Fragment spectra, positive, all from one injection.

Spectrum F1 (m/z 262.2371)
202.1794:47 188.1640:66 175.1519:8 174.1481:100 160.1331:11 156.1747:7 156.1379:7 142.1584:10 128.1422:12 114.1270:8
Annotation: Best ion formula, uncertain: C14H32NO3+. (p = 0.83). Elutes at 360 s.
Peak assignments: m/z 114.1270 C7H16N+; m/z 128.1422 C8H18N+; m/z 142.1584 C9H20N+; m/z 156.1747 C10H22N+; m/z 160.1331 C8H18NO2+; m/z 174.1481 C9H20NO2+ (C5H12O lost); m/z 188.1640 C10H22NO2+ (C4H10O lost); m/z 202.1794 C11H24NO2+ (C3H8O lost)

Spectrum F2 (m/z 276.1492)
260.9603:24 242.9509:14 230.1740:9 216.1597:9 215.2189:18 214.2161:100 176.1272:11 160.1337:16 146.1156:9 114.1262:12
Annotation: Formula: undetermined. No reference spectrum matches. Elutes at 357 s.

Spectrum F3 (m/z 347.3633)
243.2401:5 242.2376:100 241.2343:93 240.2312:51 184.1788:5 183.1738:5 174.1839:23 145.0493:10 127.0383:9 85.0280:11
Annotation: Fragments with one fitting formula: 174.1839 C10H24NO+, 85.0280 C4H5O2+. Formula: undetermined. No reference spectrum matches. Elutes at 360 s.

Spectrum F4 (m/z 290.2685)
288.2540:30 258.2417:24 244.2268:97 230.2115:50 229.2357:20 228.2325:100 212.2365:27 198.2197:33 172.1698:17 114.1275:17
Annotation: Best ion formula, uncertain: C16H36NO3+. (p = 0.81). Elutes at 365 s.
Peak assignments: m/z 114.1275 C7H16N+; m/z 198.2197 C13H28N+ (C3H8O3 lost); m/z 212.2365 C14H30N+ (C2H6O3 lost); m/z 230.2115 C13H28NO2+ (C3H8O lost); m/z 244.2268 C14H30NO2+ (C2H6O lost); m/z 258.2417 C15H32NO2+ (CH4O lost)

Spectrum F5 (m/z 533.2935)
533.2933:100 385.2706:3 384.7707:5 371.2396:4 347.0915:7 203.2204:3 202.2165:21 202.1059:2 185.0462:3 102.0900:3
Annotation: Ion formula C24H46NaO11+; adduct and structure open. This ion alone may not settle the call. Elutes at 373 s.

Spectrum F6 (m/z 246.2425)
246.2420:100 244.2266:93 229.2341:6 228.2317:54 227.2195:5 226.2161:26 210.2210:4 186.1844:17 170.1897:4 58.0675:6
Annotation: Likely formula C14H31NO2 ([M+H]+, ion C14H32NO2+). Elutes at 357 s.

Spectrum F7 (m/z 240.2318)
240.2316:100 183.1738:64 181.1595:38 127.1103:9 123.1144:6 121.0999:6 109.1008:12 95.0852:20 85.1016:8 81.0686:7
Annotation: Best ion formula, uncertain: C15H30NO+. (p = 0.60). Elutes at 362 s.
Peak assignments: m/z 81.0686 C6H9+; m/z 85.1016 C6H13+; m/z 95.0852 C7H11+; m/z 109.1008 C8H13+; m/z 121.0999 C9H13+; m/z 127.1103 C8H15O+; m/z 183.1738 C12H23O+ (C3H7N lost); m/z 240.2316 C15H30NO+ (precursor)

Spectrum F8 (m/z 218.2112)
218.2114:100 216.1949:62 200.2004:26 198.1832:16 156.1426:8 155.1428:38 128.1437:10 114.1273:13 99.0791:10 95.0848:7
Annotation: Ion formula C12H28NO2+; adduct and structure open. (p = 0.98). Elutes at 357 s.
Peak assignments: m/z 95.0848 C7H11+; m/z 99.0791 C6H11O+; m/z 114.1273 C7H16N+; m/z 128.1437 C8H18N+ (C4H10O2 lost); m/z 155.1428 C10H19O+ (C2H9NO lost); m/z 200.2004 C12H26NO+ (H2O lost); m/z 218.2114 C12H28NO2+ (precursor)

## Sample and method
Source given for the study: food metagenome
Acquired on: maXis
Preparation in this study: Standard ethanol extraction of liquid foods; C18 reversed-phase UHPLC on a Bruker maXis Impact, positive polarity data-dependent MS/MS.
Extract: ethanol
Method: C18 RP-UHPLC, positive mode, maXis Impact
Project: GFOP - Food - Plate8 normalLQ
Keywords: Global FoodOmics, GFOP, food, beverage, liquid, metabolome
